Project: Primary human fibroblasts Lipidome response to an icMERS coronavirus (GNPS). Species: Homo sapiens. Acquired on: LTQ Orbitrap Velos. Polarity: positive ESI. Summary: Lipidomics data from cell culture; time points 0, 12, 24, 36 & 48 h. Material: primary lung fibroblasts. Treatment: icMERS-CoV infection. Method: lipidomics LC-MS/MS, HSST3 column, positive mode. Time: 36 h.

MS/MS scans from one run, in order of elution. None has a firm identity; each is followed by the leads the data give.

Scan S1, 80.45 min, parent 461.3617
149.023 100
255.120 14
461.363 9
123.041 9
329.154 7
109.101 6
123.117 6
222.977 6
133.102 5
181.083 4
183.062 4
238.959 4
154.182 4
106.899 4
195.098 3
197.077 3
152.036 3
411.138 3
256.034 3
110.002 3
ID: Likely formula C29H48O4 ([M+H]+, ion C29H49O4+). Class: Benzene and substituted derivatives. This scan alone may not settle the call.
Peak assignments: m/z 109.101 C8H13+; m/z 123.117 C9H15+; m/z 149.023 C8H5O3+; m/z 461.363 precursor
Candidates for C29H48O4 [M+H]+, with the chance of each: 1-O-decyl 2-O-undecyl benzene-1,2-dicarboxylate, CCCCCCCCCCCOC(=O)c1ccccc1C(=O)OCCCCCCCCCC (19%); 2-henicosoxycarbonylbenzoic acid, CCCCCCCCCCCCCCCCCCCCCOC(=O)c1ccccc1C(=O)O (9%); not listed (72%)

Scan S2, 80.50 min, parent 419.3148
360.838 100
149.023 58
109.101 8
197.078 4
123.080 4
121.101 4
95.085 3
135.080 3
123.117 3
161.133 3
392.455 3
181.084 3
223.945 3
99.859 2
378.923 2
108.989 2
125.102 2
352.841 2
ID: Likely formula C26H42O4 ([M+H]+, ion C26H43O4+). Some main peaks are unassigned, so the spectrum may be mixed.

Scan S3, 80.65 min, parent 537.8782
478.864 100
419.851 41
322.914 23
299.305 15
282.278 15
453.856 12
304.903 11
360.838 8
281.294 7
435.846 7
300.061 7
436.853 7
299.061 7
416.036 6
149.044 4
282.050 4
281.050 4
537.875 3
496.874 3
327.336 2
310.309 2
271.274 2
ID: Reads as inorganic or metal-containing ion.

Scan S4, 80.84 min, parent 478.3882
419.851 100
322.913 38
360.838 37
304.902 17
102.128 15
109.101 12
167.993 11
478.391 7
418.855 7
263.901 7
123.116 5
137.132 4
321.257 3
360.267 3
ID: Small ions: 123.116 C9H15+, 109.101 C8H13+, 102.128 C6H16N+.

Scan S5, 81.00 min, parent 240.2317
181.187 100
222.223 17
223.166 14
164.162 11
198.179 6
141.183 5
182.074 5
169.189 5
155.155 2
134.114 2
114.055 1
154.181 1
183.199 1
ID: Best ion formula, uncertain: C15H30NO+. Some main peaks are unassigned, so the spectrum may be mixed.

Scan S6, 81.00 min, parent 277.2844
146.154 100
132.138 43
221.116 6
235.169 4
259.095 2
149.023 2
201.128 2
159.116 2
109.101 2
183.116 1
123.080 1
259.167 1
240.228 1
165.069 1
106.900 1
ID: Small ions: 146.154 C8H20NO+, 132.138 C7H18NO+.

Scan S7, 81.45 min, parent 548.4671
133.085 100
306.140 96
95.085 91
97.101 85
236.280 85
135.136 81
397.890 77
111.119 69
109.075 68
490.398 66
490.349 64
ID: Best ion formula, uncertain: C34H62NO4+.

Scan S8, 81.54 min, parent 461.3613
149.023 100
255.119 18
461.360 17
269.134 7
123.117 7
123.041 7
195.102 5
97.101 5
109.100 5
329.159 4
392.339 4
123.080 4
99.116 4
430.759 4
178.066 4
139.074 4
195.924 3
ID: Best ion formula, uncertain: C29H49O4+. This scan alone may not settle the call.
Peak assignments: m/z 97.101 C7H13+; m/z 109.100 C8H13+; m/z 123.080 C8H11O+; m/z 123.117 C9H15+; m/z 149.023 C8H5O3+; m/z 195.102 C11H15O3+; m/z 461.360 precursor
Candidates for C29H48O4 [M+H]+, with the chance of each: 1-O-decyl 2-O-undecyl benzene-1,2-dicarboxylate, CCCCCCCCCCCOC(=O)c1ccccc1C(=O)OCCCCCCCCCC (14%); 1-O-decyl 2-O-(9-methyldecyl) benzene-1,2-dicarboxylate, CCCCCCCCCCOC(=O)c1ccccc1C(=O)OCCCCCCCCC(C)C (5%); 2-O-heptan-2-yl 1-O-tetradecyl benzene-1,2-dicarboxylate, CCCCCCCCCCCCCCOC(=O)c1ccccc1C(=O)OC(C)CCCCC (5%); 1-O-hexadecyl 2-O-(3-methylbutyl) benzene-1,2-dicarboxylate, CCCCCCCCCCCCCCCCOC(=O)c1ccccc1C(=O)OCCC(C)C (4%); CCCCCCCCCCCCCOC(=O)c1ccccc1C(=O)OC(C)CCCC(C)C (3%); not listed (69%)

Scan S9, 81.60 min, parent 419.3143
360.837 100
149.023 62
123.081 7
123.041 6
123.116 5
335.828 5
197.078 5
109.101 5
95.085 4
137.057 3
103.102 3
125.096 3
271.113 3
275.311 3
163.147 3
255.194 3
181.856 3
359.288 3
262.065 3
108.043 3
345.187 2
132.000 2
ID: Likely formula C26H42O4 ([M+H]+, ion C26H43O4+). Some main peaks are unassigned, so the spectrum may be mixed.

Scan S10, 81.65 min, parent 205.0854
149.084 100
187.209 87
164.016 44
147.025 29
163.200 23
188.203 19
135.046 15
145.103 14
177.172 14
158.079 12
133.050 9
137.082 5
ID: The ion is C12H13O3+. This scan alone may not settle the call. Some main peaks are unassigned, so the spectrum may be mixed.

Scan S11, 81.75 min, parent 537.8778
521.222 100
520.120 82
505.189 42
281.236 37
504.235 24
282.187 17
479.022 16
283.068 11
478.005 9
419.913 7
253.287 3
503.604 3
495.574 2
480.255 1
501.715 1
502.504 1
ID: Reads as inorganic or metal-containing ion. This scan alone may not settle the call.

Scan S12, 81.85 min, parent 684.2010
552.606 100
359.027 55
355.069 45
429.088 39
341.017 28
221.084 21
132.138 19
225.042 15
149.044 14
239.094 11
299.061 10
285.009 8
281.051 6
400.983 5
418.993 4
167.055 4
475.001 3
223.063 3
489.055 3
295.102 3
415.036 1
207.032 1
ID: Reads as siloxane background ion.

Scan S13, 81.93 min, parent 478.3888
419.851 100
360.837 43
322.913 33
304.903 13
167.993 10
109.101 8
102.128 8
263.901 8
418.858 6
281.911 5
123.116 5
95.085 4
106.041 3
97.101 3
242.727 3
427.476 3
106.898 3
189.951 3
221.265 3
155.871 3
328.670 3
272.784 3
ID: Best ion formula, uncertain: C29H52NO4+. This scan alone may not settle the call. Some main peaks are unassigned, so the spectrum may be mixed.

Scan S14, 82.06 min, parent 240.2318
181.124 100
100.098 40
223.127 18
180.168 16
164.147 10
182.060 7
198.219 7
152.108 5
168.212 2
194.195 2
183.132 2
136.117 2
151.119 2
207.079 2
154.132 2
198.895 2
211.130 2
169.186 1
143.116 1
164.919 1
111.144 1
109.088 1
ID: Best ion formula, uncertain: C15H30NO+. Some main peaks are unassigned, so the spectrum may be mixed.

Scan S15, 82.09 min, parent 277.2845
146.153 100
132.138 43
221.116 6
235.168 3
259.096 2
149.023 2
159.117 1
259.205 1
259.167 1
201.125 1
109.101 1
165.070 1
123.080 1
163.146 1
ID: Small ions: 146.153 C8H20NO+, 132.138 C7H18NO+.

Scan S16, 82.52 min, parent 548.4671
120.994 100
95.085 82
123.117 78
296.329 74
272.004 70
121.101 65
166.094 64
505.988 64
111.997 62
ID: Best ion formula, uncertain: C34H62NO4+.

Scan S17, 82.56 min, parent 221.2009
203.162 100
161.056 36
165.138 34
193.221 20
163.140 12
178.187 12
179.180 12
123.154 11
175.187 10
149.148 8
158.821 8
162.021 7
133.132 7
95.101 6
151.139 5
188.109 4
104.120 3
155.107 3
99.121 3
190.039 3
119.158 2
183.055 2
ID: Neutral losses: C4H8 to 165.138. Small ions: 165.138 C10H17N2+.

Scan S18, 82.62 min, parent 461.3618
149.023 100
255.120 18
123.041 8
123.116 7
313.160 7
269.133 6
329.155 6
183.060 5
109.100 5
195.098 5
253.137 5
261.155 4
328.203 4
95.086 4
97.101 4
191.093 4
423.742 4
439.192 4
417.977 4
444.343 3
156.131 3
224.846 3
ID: Likely formula C29H48O4 ([M+H]+, ion C29H49O4+). Class: Benzene and substituted derivatives. This scan alone may not settle the call.
Peak assignments: m/z 109.100 C8H13+; m/z 123.116 C9H15+; m/z 149.023 C8H5O3+
Candidates for C29H48O4 [M+H]+, with the chance of each: 1-O-decyl 2-O-undecyl benzene-1,2-dicarboxylate, CCCCCCCCCCCOC(=O)c1ccccc1C(=O)OCCCCCCCCCC (16%); 2-henicosoxycarbonylbenzoic acid, CCCCCCCCCCCCCCCCCCCCCOC(=O)c1ccccc1C(=O)O (6%); 1-O-decyl 2-O-(9-methyldecyl) benzene-1,2-dicarboxylate, CCCCCCCCCCOC(=O)c1ccccc1C(=O)OCCCCCCCCC(C)C (3%); not listed (75%)

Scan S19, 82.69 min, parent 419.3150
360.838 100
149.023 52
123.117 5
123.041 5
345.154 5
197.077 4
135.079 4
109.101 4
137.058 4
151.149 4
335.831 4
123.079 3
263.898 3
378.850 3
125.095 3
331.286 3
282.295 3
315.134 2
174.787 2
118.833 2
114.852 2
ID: Best ion formula, uncertain: C26H43O4+. This scan alone may not settle the call. Some main peaks are unassigned, so the spectrum may be mixed.

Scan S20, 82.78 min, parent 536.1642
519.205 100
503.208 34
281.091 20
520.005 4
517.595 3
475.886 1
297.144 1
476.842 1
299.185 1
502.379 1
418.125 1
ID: Reads as siloxane background ion. This scan alone may not settle the call.

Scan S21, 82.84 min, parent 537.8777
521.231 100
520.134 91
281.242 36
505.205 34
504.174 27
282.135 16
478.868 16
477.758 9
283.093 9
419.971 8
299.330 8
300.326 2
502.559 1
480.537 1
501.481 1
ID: Reads as inorganic or metal-containing ion. This scan alone may not settle the call.

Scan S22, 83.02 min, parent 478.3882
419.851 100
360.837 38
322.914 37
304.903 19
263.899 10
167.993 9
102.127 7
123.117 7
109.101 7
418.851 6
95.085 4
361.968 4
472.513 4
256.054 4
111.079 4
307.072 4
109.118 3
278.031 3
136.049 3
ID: Best ion formula, uncertain: C29H52NO4+. This scan alone may not settle the call. Some main peaks are unassigned, so the spectrum may be mixed.
